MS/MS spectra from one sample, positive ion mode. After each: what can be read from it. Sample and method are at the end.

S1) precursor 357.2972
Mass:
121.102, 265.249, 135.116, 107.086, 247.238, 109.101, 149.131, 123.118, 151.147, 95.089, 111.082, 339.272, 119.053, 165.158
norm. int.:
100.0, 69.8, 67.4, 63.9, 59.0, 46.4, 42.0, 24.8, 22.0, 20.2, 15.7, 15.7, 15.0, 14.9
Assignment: Best ion formula, uncertain: C21H41O4+. A better scan would help confirm this. Some main peaks are unassigned, so the spectrum may be mixed. Eluted at 7.3 min.

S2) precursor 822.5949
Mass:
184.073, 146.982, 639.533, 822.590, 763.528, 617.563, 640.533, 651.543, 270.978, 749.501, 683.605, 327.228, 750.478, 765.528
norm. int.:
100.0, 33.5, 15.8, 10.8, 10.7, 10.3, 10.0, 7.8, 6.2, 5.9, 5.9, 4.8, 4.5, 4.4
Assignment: Best ion formula, uncertain: C47H85NO8P+. Eluted at 7.7 min.
Peak formulas, by exact mass: 184.073 C5H15NO4P+ | 327.228 C15H36O5P+ | 651.543 C40H76O4P+ (loss of C7H9NO4) | 763.528 C44H76O8P+ (loss of C3H9N) | 822.590 C47H85NO8P+ precursor

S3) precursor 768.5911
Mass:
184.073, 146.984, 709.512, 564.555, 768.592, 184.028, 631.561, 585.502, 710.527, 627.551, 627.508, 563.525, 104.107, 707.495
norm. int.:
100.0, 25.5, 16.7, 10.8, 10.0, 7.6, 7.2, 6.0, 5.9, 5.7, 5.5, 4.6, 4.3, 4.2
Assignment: Best ion formula, uncertain: C44H83NO7P+. Estimated probability 0.64. Eluted at 7.8 min.
Peak formulas, by exact mass: 104.107 C5H14NO+ | 146.984 C4H4O4P+ | 184.073 C5H15NO4P+ | 564.555 C40H70N+ | 627.508 C37H72O5P+ (loss of C7H11NO2) | 709.512 C41H74O7P+ (loss of C3H9N) | 768.592 C44H83NO7P+ precursor

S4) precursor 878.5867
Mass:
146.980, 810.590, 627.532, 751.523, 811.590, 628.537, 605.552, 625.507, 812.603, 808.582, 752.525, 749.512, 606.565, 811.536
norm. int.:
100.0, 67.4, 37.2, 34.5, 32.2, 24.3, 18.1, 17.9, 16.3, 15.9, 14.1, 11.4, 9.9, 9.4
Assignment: Best ion formula, uncertain: C47H86NNaO10P+. This ion alone may not settle the call. Estimated probability 0.72. Eluted at 8.3 min.
Peak formulas, by exact mass: 146.980 C2H5NaO4P+ | 811.590 C46H84O9P+ (loss of CH2NNaO)

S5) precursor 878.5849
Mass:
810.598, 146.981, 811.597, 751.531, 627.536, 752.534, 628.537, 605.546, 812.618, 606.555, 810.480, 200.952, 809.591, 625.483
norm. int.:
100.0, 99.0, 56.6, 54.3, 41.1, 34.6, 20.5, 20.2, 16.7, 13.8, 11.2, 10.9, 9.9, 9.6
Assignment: Best ion formula, uncertain: C47H86NNaO10P+. This ion alone may not settle the call. Estimated probability 0.69. Eluted at 8.9 min.
Peak formulas, by exact mass: 146.981 C2H5NaO4P+

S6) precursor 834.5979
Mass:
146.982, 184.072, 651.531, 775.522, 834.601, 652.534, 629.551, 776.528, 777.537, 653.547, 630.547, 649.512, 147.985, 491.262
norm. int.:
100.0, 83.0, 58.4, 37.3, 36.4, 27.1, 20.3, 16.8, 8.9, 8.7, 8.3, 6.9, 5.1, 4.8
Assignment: Composition C48H85NO8P+; not identified further. Class: Glycerophospholipids. A better scan would help confirm this. Estimated probability 0.94. Eluted at 7.6 min.
Peak formulas, by exact mass: 184.072 C5H15NO4P+ | 629.551 C41H73O4+ | 630.547 C40H72NO4+ | 775.522 C45H76O8P+ (loss of C3H9N) | 777.537 C45H78O8P+ (loss of C3H7N) | 834.601 C48H85NO8P+ precursor

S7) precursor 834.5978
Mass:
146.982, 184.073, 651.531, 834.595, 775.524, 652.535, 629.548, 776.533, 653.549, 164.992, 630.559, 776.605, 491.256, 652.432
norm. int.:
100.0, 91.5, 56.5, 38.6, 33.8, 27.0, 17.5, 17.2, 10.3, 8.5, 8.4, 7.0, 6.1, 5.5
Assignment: Composition C48H85NO8P+; not identified further. Class: Glycerophospholipids. A better scan would help confirm this. Estimated probability 0.98. Eluted at 7.5 min.
Peak formulas, by exact mass: 184.073 C5H15NO4P+ | 491.256 C27H40O6P+ | 629.548 C41H73O4+ | 652.432 C36H63NO7P+ (loss of C12H22O) | 775.524 C45H76O8P+ (loss of C3H9N) | 834.595 C48H85NO8P+ precursor

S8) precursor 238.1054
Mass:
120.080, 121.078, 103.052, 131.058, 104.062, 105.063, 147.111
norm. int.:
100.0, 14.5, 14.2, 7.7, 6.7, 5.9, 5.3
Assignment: [M+H]+ of C12H15NO4, probably N-lactoyl-phenylalanine, CC(O)C(=O)NC(Cc1ccccc1)C(=O)O. Class: Carboxylic acids and derivatives. Estimated probability 0.89. Eluted at 3.0 min.
Peak formulas, by exact mass: 120.080 C8H10N+ phenylalanine immonium
Candidates for C12H15NO4 [M+H]+, with the chance of each: N-lactoyl-phenylalanine, CC(O)C(=O)NC(Cc1ccccc1)C(=O)O, p=89% | something else, p=11%

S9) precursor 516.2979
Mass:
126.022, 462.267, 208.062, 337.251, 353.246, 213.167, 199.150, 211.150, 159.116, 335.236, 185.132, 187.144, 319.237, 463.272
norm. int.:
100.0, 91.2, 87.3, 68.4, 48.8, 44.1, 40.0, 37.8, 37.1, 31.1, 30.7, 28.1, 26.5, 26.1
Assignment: Ion C26H46NO7S+, likely [M+H]+ of C26H45NO7S; structure open. Class: Steroids and steroid derivatives. Estimated probability 0.98. Eluted at 4.1 min.
Peak formulas, by exact mass: 126.022 C2H8NO3S+ | 159.116 C12H15+ | 185.132 C14H17+ | 199.150 C12H23S+ | 213.167 C13H25S+ | 335.236 C24H31O+ (loss of C2H15NO6S) | 337.251 C24H33O+ (loss of C2H13NO6S) | 353.246 C24H33O2+ (loss of C2H13NO5S) | 462.267 C26H40NO4S+ (loss of 3 H2O)
Candidates for C26H45NO7S [M+H]+, with the chance of each: taurohyocholic acid, CC(CCC(=O)NCCS(=O)(=O)O)C1CCC2C3C(O)C(O)C4CC(O)CCC4(C)C3CCC12C, p=10% | CC(CCC(=O)NCCS(=O)(=O)O)C1CCC2C3(O)CCC4CC(O)CCC4(C)C3CC(O)C12C, p=4% | something else, p=86%

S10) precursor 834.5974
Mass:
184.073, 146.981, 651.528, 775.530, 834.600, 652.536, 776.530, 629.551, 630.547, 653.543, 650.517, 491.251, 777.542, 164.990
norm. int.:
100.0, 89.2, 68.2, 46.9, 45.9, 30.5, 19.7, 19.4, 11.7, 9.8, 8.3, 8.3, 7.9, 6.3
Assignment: Probably PC 40:6, C48H84NO8P, as [M+H]+. A better scan would help confirm this. Estimated probability 0.89. Eluted at 7.6 min.
Peak formulas, by exact mass: 184.073 C5H15NO4P+ | 629.551 C41H73O4+ | 630.547 C40H72NO4+ | 652.536 C39H75NO4P+ (loss of C9H10O4) | 775.530 C45H76O8P+ (loss of C3H9N) | 777.542 C45H78O8P+ (loss of C3H7N) | 834.600 C48H85NO8P+ precursor

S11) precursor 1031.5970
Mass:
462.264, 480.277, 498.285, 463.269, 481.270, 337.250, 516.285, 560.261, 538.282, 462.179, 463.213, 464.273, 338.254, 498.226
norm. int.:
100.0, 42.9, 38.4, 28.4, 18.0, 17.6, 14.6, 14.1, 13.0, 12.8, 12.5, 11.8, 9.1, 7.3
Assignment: Best ion formula, uncertain: C52H91N2O14S2+. Estimated probability 0.56. Eluted at 4.4 min.
Peak formulas, by exact mass: 338.254 C16H36NO6+

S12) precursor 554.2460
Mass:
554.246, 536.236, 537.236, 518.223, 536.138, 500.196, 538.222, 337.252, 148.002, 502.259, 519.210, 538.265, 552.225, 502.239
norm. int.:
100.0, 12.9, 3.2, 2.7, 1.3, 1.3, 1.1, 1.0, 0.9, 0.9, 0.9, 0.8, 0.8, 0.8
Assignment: Formula candidates: C31H35F3N3OS+ (80% of fragment height). Neutral losses: H2O to 536.236, 2 H2O to 518.223. Eluted at 4.3 min.

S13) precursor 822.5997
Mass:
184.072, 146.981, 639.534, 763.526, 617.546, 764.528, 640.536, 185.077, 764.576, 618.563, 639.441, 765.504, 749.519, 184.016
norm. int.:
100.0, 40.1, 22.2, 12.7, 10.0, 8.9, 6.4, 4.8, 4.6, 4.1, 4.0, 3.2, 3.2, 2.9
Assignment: Ion C47H85NO8P+, likely [M+H]+ of C47H84NO8P; structure open. Class: Glycerophospholipids. A better scan would help confirm this. Estimated probability 0.78. Eluted at 8.1 min.
Peak formulas, by exact mass: 184.072 C5H15NO4P+ | 639.441 C36H64O7P+ (loss of C11H21NO) | 763.526 C44H76O8P+ (loss of C3H9N) | 764.528 C43H75NO8P+ (loss of C4H10)

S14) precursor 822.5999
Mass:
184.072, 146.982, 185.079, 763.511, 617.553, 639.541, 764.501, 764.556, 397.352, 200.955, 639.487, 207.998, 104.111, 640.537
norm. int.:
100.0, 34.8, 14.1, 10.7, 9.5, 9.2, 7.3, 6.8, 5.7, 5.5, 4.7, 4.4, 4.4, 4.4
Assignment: Best ion formula, uncertain: C47H85NO8P+. Eluted at 7.5 min.
Peak formulas, by exact mass: 146.982 C4H4O4P+ | 184.072 C5H15NO4P+ | 185.079 C9H13O4+ | 617.553 C40H73O4+ | 640.537 C38H75NO4P+ (loss of C9H10O4) | 764.556 C44H79NO7P+ (loss of C3H6O)

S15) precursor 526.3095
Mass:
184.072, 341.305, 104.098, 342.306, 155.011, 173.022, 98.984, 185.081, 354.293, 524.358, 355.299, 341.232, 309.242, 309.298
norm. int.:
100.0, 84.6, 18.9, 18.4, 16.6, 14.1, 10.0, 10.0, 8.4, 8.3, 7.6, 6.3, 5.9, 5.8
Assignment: A weak lead: LPS 18:0, C24H48NO9P, [M+H]+. Estimated probability 0.55. Eluted at 6.6 min.
Peak formulas, by exact mass: 98.984 H4O4P+ | 184.072 C5H15NO4P+ | 185.081 C9H13O4+ | 309.242 C19H33O3+ | 341.232 C19H33O5+ (loss of C5H16NO4P) | 341.305 C21H41O3+ (loss of C3H8NO6P)

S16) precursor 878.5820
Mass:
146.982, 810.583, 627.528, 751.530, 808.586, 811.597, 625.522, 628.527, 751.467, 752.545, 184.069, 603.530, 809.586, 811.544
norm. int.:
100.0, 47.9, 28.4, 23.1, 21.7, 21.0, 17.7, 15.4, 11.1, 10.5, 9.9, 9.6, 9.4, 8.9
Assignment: Best ion formula, uncertain: C47H86NNaO10P+. This ion alone may not settle the call. Estimated probability 0.51. Eluted at 8.1 min.
Peak formulas, by exact mass: 146.982 C2H5NaO4P+ | 625.522 C41H69O4+

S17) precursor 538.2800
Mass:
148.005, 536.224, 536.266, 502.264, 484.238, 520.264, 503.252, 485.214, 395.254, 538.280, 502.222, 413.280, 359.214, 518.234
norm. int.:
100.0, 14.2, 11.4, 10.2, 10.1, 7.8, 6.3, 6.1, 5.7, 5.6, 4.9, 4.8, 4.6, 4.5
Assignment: Tentatively Taurocholic acid, CC(CCC(=O)NCCS(=O)(=O)O)C1CCC2C3C(O)CC4CC(O)CCC4(C)C3CC(O)C12C or a related isomer (C26H45NO7S, [M+Na]+). Class: Steroids and steroid derivatives. Estimated probability 0.61. Eluted at 4.0 min.
Candidates for C26H45NO7S [M+Na]+, with the chance of each: taurohyocholic acid, CC(CCC(=O)NCCS(=O)(=O)O)C1CCC2C3C(O)C(O)C4CC(O)CCC4(C)C3CCC12C, p=14% | CC(CCC(=O)NCCS(=O)(=O)O)C1CCC2C3C(O)CC4CC(O)CCC4(C)C3(O)CCC12C, p=7% | CC(CCC(=O)NCCS(=O)(=O)O)C1CCC2C3(O)CCC4CC(O)CCC4(C)C3CC(O)C12C, p=7% | Taurocholic acid, CC(CCC(=O)NCCS(=O)(=O)O)C1CCC2C3C(O)CC4CC(O)CCC4(C)C3CC(O)C12C, p=6% | something else, p=66%

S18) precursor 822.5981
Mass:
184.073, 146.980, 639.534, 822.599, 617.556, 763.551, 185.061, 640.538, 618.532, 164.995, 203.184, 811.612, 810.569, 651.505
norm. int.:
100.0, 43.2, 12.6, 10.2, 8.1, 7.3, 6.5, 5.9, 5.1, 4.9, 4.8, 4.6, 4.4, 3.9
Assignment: Ion C47H85NO8P+, likely [M+H]+ of C47H84NO8P; structure open. Class: Glycerophospholipids. Estimated probability 0.84. Eluted at 8.2 min.
Peak formulas, by exact mass: 164.995 C4H6O5P+ | 184.073 C5H15NO4P+ | 185.061 C12H9O2+ | 822.599 C47H85NO8P+ precursor

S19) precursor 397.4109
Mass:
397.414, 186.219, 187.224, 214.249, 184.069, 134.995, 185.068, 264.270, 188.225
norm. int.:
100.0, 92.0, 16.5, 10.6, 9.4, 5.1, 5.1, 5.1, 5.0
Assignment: Composition C25H53N2O+; not identified further. A better scan would help confirm this. Some main peaks are unassigned, so the spectrum may be mixed. Eluted at 8.7 min.

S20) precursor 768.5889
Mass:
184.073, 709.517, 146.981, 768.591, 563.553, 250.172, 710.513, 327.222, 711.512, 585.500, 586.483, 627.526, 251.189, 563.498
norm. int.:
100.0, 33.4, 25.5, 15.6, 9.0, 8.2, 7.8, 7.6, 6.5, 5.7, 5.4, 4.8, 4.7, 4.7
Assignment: Ion C44H83NO7P+, likely [M+H]+ of C44H82NO7P; structure open. Class: Glycerophospholipids. A better scan would help confirm this. Estimated probability 0.76. Eluted at 7.7 min.
Peak formulas, by exact mass: 184.073 C5H15NO4P+ | 563.553 C41H71+ | 586.483 C37H64NO4+ (loss of C7H19O3P) | 709.517 C41H74O7P+ (loss of C3H9N) | 710.513 C40H73NO7P+ (loss of C4H10) | 768.591 C44H83NO7P+ precursor

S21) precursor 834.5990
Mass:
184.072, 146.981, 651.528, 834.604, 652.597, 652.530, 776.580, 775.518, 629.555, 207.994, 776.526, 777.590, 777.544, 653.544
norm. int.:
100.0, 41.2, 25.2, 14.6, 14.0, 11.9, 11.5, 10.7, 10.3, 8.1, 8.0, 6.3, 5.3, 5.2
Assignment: Probably PC 40:6, C48H84NO8P, as [M+H]+. A better scan would help confirm this. Estimated probability 0.90. Eluted at 8.1 min.
Peak formulas, by exact mass: 184.072 C5H15NO4P+ | 776.526 C44H75NO8P+ (loss of C4H10) | 777.544 C45H78O8P+ (loss of C3H7N) | 834.604 C48H85NO8P+ precursor

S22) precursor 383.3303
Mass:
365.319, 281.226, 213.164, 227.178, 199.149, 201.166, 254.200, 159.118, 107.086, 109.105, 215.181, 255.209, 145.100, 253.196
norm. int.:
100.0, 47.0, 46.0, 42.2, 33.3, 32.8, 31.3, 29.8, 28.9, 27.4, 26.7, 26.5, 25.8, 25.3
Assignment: Ion C27H43O+, likely [M+H-2H2O]+ of C27H46O3; structure open. Class: Steroids and steroid derivatives. Estimated probability 0.78. Eluted at 5.5 min.
Peak formulas, by exact mass: 107.086 C8H11+ | 145.100 C11H13+ | 159.118 C12H15+ | 199.149 C15H19+ (loss of C12H24O) | 213.164 C16H21+ (loss of C11H22O) | 215.181 C16H23+ (loss of C11H20O) | 227.178 C17H23+ (loss of C10H20O) | 253.196 C19H25+ (loss of C8H18O) | 255.209 C19H27+ (loss of C8H16O) | 281.226 C21H29+ (loss of C6H14O) | 365.319 C27H41+ (loss of H2O)
Candidates for C27H46O3 [M+H-2H2O]+, with the chance of each: CC(C)=CCCC(C)C1CCC2C3C(O)CC4CC(O)CCC4(C)C3CC(O)C12C, p=11% | something else, p=89%

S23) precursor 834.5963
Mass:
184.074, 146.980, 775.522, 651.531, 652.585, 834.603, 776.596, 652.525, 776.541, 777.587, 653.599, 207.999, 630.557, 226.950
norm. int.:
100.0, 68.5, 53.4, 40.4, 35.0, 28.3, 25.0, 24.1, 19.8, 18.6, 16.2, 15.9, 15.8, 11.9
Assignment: Ion C48H85NO8P+, likely [M+H]+ of C48H84NO8P; structure open. Estimated probability 0.76. Eluted at 8.7 min.
Peak formulas, by exact mass: 207.999 C5H7NO6P+ | 775.522 C45H76O8P+ (loss of C3H9N)

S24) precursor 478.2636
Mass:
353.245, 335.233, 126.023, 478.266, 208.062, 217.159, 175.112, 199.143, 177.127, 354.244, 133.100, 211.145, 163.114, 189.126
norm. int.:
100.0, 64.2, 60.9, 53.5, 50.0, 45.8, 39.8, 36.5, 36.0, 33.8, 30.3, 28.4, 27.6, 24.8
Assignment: Ion C26H40NO5S+, likely [M+H]+ of C26H39NO5S; structure open. Estimated probability 0.89. Eluted at 4.9 min.
Peak formulas, by exact mass: 126.023 C2H8NO3S+ | 133.100 C10H13+ | 163.114 C8H19OS+ | 175.112 C12H15O+ | 177.127 C12H17O+ | 189.126 C13H17O+ | 217.159 C15H21O+ | 335.233 C24H31O+ (loss of C2H9NO4S) | 353.245 C24H33O2+ (loss of C2H7NO3S) | 478.266 C26H40NO5S+ precursor
Candidates, with the chance of each: CC(CCC(=O)NCCS(=O)(=O)O)C1CCC2C3C=CC4=CC(=O)CCC4(C)C3CCC12C as [M+H]+ (in silico), p=17% | CC(CCC(=O)NCCS(=O)(=O)O)C1CCC2C3C(O)CC4=CC(=O)CCC4(C)C3CCC12C as [M+H-H2O]+, p=6% | something else, p=77%

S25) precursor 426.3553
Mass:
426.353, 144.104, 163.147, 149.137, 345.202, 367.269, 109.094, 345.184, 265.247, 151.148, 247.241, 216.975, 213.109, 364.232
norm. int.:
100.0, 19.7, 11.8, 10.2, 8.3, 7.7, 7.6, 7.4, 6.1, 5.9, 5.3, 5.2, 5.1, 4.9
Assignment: Best ion formula, uncertain: C25H48NO4+. A better scan would help confirm this. Eluted at 6.1 min.

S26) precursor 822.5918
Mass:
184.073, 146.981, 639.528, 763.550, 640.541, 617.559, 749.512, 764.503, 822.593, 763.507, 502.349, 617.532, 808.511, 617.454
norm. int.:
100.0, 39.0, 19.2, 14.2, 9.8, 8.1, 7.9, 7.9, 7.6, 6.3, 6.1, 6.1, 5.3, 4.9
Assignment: Best ion formula, uncertain: C47H85NO8P+. Eluted at 7.4 min.
Peak formulas, by exact mass: 184.073 C5H15NO4P+ | 617.454 C34H66O7P+ | 749.512 C43H74O8P+ (loss of C4H11N) | 822.593 C47H85NO8P+ precursor

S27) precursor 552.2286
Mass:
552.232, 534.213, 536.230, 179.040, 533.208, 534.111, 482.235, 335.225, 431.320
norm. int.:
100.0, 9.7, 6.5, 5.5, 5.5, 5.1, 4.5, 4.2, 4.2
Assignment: Best ion formula, uncertain: C27H35N3NaO8+. A better scan would help confirm this. Eluted at 4.2 min.

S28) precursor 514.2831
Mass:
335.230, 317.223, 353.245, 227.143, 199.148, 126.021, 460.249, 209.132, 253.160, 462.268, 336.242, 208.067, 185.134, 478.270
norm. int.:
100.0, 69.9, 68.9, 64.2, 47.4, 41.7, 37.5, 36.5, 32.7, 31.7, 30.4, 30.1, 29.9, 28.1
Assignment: Tentatively 7-oxo-taurodeoxycholate, CC(CCC(=O)NCCS(=O)(=O)O)C1CCC2C3C(=O)CC4CC(O)CCC4(C)C3CC(O)C12C (C26H43NO7S, [M+H]+). Class: Steroids and steroid derivatives. Estimated probability 0.67. Eluted at 4.0 min.
Peak formulas, by exact mass: 126.021 C2H8NO3S+ | 185.134 C14H17+ | 199.148 C15H19+ | 209.132 C16H17+ | 227.143 C16H19O+ | 317.223 C24H29+ (loss of C2H15NO7S) | 353.245 C24H33O2+ (loss of C2H11NO5S) | 460.249 C26H38NO4S+ (loss of 3 H2O)
Candidates for C26H43NO7S [M+H]+, with the chance of each: 7-oxo-taurodeoxycholate, CC(CCC(=O)NCCS(=O)(=O)O)C1CCC2C3C(=O)CC4CC(O)CCC4(C)C3CC(O)C12C, p=67% | something else, p=33%

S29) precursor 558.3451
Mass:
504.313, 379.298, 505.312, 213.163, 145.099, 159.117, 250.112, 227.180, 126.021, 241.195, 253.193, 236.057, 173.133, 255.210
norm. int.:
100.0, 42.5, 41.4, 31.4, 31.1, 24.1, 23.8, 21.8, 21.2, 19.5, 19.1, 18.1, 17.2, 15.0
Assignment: Tentatively CC(CCCC(C)C1CCC2C3C(O)CC4CC(O)CCC4(C)C3CC(O)C12C)C(=O)NCCS(=O)(=O)O or a related isomer (C29H51NO7S, [M+H]+). Class: Steroids and steroid derivatives. Estimated probability 0.51. Eluted at 5.0 min.
Peak formulas, by exact mass: 126.021 C2H8NO3S+ | 159.117 C12H15+ | 173.133 C13H17+ | 213.163 C16H21+ | 227.180 C17H23+ | 236.057 C8H14NO5S+ | 241.195 C18H25+ | 250.112 C10H20NO4S+ | 253.193 C19H25+ | 255.210 C19H27+ | 379.298 C27H39O+ (loss of C2H13NO6S) | 504.313 C29H46NO4S+ (loss of 3 H2O)
Candidates for C29H51NO7S [M+H]+, with the chance of each: CC(CCCC(C)C1CCC2C3C(O)CC4CC(O)CCC4(C)C3CC(O)C12C)C(=O)NCCS(=O)(=O)O, p=27% | CC(CCCC(C)C1C(O)CC2C3C(O)CC4CC(O)CCC4(C)C3CCC21C)C(=O)NCCS(=O)(=O)O (in silico), p=6% | CC(CCCC(C)C1CCC2C3C(O)CC4CC(O)CC(O)C4(C)C3CCC12C)C(=O)NCCS(=O)(=O)O, p=5% | something else, p=62%

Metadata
Source given for the study: animalia
MS platform: maXis
Preparation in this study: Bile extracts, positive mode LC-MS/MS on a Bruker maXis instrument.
Method: positive mode LC-MS/MS, maXis
Material: bile
Title: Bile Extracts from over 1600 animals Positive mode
Keywords: Bile Acids, Animals, Bile Salts
Accession: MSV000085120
